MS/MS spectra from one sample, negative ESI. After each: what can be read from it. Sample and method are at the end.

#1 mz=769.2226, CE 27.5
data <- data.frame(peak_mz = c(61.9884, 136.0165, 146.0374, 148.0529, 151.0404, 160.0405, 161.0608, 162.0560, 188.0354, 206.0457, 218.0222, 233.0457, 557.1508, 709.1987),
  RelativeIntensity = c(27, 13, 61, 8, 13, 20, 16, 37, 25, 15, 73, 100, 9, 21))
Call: No formula scored well. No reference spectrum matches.

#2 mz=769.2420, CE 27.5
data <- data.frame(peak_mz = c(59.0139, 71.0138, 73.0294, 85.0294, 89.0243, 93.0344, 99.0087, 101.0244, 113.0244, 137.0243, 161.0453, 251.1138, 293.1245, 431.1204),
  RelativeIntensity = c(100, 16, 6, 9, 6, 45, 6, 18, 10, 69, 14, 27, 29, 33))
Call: Low-mass fragments fit 161.0453 C6H9O5-, 113.0244 C5H5O3-, 101.0244 C4H5O3-, 99.0087 C4H3O3-, 93.0344 C6H5O-, 89.0243 C3H5O3-, 85.0294 C4H5O2-, 73.0294 C3H5O2-, 71.0138 C3H3O2-, 59.0139 C2H3O2-. Often a marker: 93.0344 (phenolate); isomers are possible. No formula scored well. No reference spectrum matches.

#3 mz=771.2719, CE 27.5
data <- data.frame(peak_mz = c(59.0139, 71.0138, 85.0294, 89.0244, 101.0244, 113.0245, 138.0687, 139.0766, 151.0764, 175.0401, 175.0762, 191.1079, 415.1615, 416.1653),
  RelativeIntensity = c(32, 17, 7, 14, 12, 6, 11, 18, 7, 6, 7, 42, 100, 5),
  ion = c("C2H3O2-", "C3H3O2-", "C4H5O2-", "C3H5O3-", "C4H5O3-", "C5H5O3-", "C8H10O2-•", "C8H11O2-", "C9H11O2-", "C10H7O3-", "C11H11O2-", "C12H15O2-", "C19H27O10-", NA))
Call: Ion formula probably C35H47O19-.

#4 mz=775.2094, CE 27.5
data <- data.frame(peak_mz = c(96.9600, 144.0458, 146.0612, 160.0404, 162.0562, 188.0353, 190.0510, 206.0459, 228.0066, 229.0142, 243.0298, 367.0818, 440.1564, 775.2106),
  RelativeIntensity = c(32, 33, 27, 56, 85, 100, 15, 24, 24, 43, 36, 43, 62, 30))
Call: No formula scored well. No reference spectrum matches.

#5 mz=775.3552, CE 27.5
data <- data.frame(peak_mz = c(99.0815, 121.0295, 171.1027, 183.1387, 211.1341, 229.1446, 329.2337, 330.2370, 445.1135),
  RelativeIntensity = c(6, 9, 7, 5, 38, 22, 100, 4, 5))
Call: Low-mass fragments fit 171.1027 C9H15O3-, 99.0815 C6H11O-. No formula scored well. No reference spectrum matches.

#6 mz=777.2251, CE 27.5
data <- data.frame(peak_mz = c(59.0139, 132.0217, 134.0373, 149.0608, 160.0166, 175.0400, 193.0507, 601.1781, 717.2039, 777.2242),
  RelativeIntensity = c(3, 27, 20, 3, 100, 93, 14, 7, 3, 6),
  ion = c(NA, NA, "C8H6O2-•", NA, NA, "C10H7O3-", "C10H9O4-", "C26H33O16-", NA, "C36H41O19- (precursor)"))
Call: [M-H]- of C36H42O19; a weak lead is Smilaside a, COc1cc(C=CC(=O)OCC2OC(CO)(OC3OC(COC(C)=O)C(OC(C)=O)C(O)C3O)C(OC(=O)C=Cc3ccc(O)c(OC)c3)C2O)ccc1O or something close to it. Class: Carboxylic acids and derivatives.
Structure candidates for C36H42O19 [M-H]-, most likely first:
- 0.07 COc1cc(C=CC(=O)OCC2OC(CO)(OC3OC(COC(C)=O)C(O)C(O)C3OC(C)=O)C(OC(=O)C=Cc3ccc(O)c(OC)c3)C2O)ccc1O
- 0.06 Smilaside a, COc1cc(C=CC(=O)OCC2OC(CO)(OC3OC(COC(C)=O)C(OC(C)=O)C(O)C3O)C(OC(=O)C=Cc3ccc(O)c(OC)c3)C2O)ccc1O
- 0.87 not listed

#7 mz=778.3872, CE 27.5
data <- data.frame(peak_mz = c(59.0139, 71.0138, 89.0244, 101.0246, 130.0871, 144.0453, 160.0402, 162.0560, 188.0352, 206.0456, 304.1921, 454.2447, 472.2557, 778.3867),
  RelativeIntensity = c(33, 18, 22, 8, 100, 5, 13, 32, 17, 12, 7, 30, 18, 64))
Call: Low-mass fragments fit 130.0871 C6H12NO2-, 101.0246 C4H5O3-, 89.0244 C3H5O3-, 71.0138 C3H3O2-, 59.0139 C2H3O2-. Often a marker: 89.0244 (lactate); isomers are possible. No formula scored well. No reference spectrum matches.

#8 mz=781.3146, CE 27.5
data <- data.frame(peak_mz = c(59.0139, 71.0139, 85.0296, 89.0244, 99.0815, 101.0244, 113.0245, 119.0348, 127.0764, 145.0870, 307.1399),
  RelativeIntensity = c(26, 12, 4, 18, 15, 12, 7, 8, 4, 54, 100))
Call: Low-mass fragments fit 145.0870 C7H13O3-, 119.0348 C4H7O4-, 113.0245 C5H5O3-, 101.0244 C4H5O3-, 99.0815 C6H11O-, 89.0244 C3H5O3-, 71.0139 C3H3O2-, 59.0139 C2H3O2-. Often a marker: 89.0244 (lactate); isomers are possible. No formula scored well. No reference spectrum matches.

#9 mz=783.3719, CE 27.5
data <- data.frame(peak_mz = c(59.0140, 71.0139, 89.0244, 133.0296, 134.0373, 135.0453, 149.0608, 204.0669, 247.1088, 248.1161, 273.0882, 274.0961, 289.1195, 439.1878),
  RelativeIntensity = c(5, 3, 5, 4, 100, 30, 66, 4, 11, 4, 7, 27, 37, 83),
  ion = c("C2H3O2-", NA, "C3H5O3-", NA, "C8H6O2-•", "C8H7O2-", "C9H9O2-", "C11H10NO3-", "C13H15N2O3-", NA, NA, NA, NA, NA))
Call: Ion formula probably C42H51N6O9-.

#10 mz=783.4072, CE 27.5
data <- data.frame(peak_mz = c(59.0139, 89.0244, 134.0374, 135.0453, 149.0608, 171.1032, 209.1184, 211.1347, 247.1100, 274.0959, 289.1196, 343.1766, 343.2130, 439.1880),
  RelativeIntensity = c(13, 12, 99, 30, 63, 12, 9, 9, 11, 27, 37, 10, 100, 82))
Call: Low-mass fragments fit 89.0244 C3H5O3-, 59.0139 C2H3O2-. No formula scored well. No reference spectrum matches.

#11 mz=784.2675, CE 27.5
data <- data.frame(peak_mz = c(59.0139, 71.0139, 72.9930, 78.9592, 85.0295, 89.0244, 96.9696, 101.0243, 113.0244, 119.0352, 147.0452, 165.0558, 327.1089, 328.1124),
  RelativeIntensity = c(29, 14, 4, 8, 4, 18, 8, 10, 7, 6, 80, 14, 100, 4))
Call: Low-mass fragments fit 119.0352 C4H7O4-, 113.0244 C5H5O3-, 101.0243 C4H5O3-, 89.0244 C3H5O3-, 71.0139 C3H3O2-, 59.0139 C2H3O2-. Often a marker: 89.0244 (lactate); isomers are possible. No formula scored well. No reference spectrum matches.

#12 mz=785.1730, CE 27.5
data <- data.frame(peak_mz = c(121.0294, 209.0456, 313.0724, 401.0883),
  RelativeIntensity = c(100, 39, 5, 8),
  ion = c("C7H5O2-", "C10H9O5-", "C17H13O6-", "C20H17O9-"))
Call: [M-H]- of C40H34O17; best candidate, uncertain: O=C(O)c1ccc(C(=O)OCCOC(=O)c2ccc(C(=O)OCCOC(=O)c3ccc(C(=O)OCCOC(=O)c4ccc(C(=O)OCCO)cc4)cc3)cc2)cc1.
Structure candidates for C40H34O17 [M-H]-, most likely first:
- 0.67 O=C(O)c1ccc(C(=O)OCCOC(=O)c2ccc(C(=O)OCCOC(=O)c3ccc(C(=O)OCCOC(=O)c4ccc(C(=O)OCCO)cc4)cc3)cc2)cc1
- 0.33 not listed

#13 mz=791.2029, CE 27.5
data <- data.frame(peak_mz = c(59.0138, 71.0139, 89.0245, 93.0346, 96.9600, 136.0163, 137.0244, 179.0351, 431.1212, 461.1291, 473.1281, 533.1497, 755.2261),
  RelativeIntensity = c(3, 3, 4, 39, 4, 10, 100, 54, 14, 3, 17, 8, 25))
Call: Losses from the precursor: HCl to 755.2261. Low-mass fragments fit 93.0346 C6H5O-. Often a marker: 93.0346 (phenolate); isomers are possible. No formula scored well. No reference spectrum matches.

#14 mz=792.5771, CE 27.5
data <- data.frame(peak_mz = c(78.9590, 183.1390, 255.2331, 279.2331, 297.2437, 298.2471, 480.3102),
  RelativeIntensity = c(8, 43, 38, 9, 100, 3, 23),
  ion = c("O3P-", "C11H19O2-", "C16H31O2-", "C18H31O2-", "C18H33O3-", NA, "C23H47NO7P-"))
Call: Ion formula probably C42H83NO10P-. Class: Glycerophospholipids.

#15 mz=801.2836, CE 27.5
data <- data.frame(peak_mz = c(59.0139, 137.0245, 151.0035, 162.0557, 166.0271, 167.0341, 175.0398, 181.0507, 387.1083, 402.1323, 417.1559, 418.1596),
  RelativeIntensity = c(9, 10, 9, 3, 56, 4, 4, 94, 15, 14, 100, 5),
  ion = c("C2H3O2-", "C7H5O3-", NA, NA, "C8H6O4-•", NA, NA, "C9H9O4-", "C20H19O8-", "C21H22O8-•", "C22H25O8-", NA))
Call: [M+CH3COO]- of C34H46O18; a weak lead is Eleutheroside E, COc1cc(C2OCC3C(c4cc(OC)c(OC5OC(CO)C(O)C(O)C5O)c(OC)c4)OCC23)cc(OC)c1OC1OC(CO)C(O)C(O)C1O or something close to it. Class: Lignan glycosides.
Structure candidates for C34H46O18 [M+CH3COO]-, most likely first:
- 0.53 Eleutheroside E, COc1cc(C2OCC3C(c4cc(OC)c(OC5OC(CO)C(O)C(O)C5O)c(OC)c4)OCC23)cc(OC)c1OC1OC(CO)C(O)C(O)C1O
- 0.47 not listed

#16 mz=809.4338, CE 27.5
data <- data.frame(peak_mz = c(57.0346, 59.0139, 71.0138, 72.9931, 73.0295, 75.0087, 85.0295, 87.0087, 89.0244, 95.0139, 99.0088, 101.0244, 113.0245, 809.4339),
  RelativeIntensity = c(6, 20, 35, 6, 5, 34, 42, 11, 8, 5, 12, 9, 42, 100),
  ion = c("C3H5O-", "C2H3O2-", "C3H3O2-", "C2HO3-", "C3H5O2-", "C2H3O3-", "C4H5O2-", "C3H3O3-", "C3H5O3-", "C5H3O2-", "C4H3O3-", "C4H5O3-", "C5H5O3-", "C42H65O15- (precursor)"))
Call: [M-H]- of C42H66O15; a weak lead is CC1(C)CCC2(C(=O)O)CCC3(C)C(=CCC4C5(C)CCC(OC6OC(CO)C(O)C(O)C6OC6OC(C(=O)OO)C(O)C(O)C6O)C(C)(C)C5CCC43C)C2C1 or something close to it.

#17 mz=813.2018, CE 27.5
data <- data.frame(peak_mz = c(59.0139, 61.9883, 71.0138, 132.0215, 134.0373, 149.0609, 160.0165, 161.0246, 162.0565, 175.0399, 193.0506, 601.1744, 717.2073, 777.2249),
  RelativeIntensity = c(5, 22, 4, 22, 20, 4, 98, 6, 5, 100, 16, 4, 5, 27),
  ion = c("C2H3O2-", NA, NA, NA, "C8H6O2-•", NA, NA, "C9H5O3-", NA, "C10H7O3-", "C10H9O4-", NA, NA, "C36H41O19-"))
Call: Ion formula probably C36H42ClO19-.

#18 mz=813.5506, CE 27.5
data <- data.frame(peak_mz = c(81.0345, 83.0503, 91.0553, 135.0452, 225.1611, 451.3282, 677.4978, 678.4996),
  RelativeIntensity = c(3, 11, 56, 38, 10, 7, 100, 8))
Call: Low-mass fragments fit 91.0553 C7H7-, 83.0503 C5H7O-. No formula scored well. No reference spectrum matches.

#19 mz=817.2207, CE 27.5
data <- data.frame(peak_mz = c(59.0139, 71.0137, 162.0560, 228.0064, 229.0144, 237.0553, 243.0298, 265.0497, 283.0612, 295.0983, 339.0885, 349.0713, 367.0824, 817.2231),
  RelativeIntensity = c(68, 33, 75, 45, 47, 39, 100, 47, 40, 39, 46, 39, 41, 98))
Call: Low-mass fragments fit 71.0137 C3H3O2-, 59.0139 C2H3O2-. No formula scored well. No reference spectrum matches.

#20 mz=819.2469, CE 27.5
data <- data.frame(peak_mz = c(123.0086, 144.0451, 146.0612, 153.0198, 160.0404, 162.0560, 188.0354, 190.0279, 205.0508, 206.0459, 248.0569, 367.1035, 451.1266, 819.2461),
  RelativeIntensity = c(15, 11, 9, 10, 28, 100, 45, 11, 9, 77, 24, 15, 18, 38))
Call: No formula scored well. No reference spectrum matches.

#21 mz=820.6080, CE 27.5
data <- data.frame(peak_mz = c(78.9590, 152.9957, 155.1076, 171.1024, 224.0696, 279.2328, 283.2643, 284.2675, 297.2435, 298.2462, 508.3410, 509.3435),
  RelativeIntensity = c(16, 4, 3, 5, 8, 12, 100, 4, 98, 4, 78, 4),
  ion = c("O3P-", "C3H6O5P-", NA, "C9H15O3-", "C7H15NO5P-", "C18H31O2-", "C18H35O2-", NA, "C18H33O3-", NA, "C25H51NO7P-", NA))
Call: A weak lead: PC 35:0, C43H86NO8P, [M+HCOO]-.

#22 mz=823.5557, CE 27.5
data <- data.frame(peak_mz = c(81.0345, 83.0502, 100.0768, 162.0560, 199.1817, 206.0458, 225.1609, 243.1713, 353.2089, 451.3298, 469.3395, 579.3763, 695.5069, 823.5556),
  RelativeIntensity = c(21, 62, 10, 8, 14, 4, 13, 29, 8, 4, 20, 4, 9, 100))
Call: Low-mass fragments fit 100.0768 C5H10NO-, 83.0502 C5H7O-, 81.0345 C5H5O-. No formula scored well. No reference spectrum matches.

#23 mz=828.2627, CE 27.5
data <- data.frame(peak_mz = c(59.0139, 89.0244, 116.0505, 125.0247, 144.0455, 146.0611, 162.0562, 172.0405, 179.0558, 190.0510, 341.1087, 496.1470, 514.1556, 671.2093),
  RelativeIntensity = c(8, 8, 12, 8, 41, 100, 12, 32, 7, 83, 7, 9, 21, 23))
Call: Low-mass fragments fit 125.0247 C6H5O3-, 116.0505 C8H6N-, 89.0244 C3H5O3-, 59.0139 C2H3O2-. No formula scored well. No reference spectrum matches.

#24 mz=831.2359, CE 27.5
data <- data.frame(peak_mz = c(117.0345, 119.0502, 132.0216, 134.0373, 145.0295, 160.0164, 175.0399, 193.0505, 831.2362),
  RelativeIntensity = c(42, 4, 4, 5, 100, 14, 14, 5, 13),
  ion = c("C8H5O-", NA, NA, NA, "C9H5O2-", NA, "C10H7O3-", "C10H9O4-", "C39H43O20- (precursor)"))
Call: Ion formula probably C39H43O20-.

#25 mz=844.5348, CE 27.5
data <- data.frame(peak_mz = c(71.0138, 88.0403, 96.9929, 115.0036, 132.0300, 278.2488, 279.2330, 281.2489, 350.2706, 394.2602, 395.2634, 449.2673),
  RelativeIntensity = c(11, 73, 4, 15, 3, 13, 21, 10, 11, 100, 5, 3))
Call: Low-mass fragments fit 115.0036 C4H3O4-, 88.0403 C3H6NO2-, 71.0138 C3H3O2-. No formula scored well. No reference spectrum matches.

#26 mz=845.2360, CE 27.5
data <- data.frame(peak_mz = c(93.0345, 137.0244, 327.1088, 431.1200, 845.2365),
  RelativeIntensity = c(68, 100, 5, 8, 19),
  ion = c("C6H5O-", "C7H5O3-", "C15H19O8-", "C18H23O12-", "C36H45O23- (precursor)"))
Call: C36H45O23-; most likely C36H46O23 as [M-H]-. No structure assigned.

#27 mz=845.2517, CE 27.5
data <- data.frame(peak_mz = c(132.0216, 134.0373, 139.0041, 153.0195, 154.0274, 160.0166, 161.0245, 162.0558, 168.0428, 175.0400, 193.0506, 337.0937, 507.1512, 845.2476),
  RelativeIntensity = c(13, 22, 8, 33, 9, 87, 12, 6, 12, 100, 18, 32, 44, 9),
  ion = c(NA, "C8H6O2-•", NA, "C7H5O4-", NA, NA, "C9H5O3-", NA, "C8H8O4-•", "C10H7O3-", "C10H9O4-", NA, "C24H27O12-", "C40H45O20- (precursor)"))
Call: Ion formula probably C40H45O20-.

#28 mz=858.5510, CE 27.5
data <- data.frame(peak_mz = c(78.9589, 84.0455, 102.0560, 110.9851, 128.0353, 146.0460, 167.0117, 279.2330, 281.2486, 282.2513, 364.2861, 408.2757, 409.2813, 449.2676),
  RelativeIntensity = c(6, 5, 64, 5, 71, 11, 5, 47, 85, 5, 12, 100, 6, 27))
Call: Low-mass fragments fit 146.0460 C5H8NO4-, 128.0353 C5H6NO3-, 102.0560 C4H8NO2-. No formula scored well. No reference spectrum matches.

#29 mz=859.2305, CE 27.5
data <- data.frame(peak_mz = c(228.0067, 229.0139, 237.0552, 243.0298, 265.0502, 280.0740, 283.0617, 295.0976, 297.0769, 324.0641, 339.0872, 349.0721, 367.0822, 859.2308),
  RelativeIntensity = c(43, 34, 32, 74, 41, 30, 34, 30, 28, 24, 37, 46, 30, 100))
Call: No formula scored well. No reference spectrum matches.

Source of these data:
Organism listed for the study: Zea mays
Acquired on: Q Exactive
Study: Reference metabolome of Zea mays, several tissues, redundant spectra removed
